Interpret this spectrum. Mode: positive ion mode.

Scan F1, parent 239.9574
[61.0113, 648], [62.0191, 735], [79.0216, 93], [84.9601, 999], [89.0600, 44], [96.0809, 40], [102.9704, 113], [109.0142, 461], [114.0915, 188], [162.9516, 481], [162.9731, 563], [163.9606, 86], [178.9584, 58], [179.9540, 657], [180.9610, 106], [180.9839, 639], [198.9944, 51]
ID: Likely inorganic or metal-containing ion. A better scan would help confirm this. Confidence 0.78. Retention 53 s.

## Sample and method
Source: Euphorbiaceae
Instrument: Q-Exactive Plus
Preparation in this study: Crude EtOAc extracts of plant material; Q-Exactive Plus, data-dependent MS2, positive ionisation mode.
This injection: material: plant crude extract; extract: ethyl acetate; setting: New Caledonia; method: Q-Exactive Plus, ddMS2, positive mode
Project: New Caledonian Euphorbiaceae part1
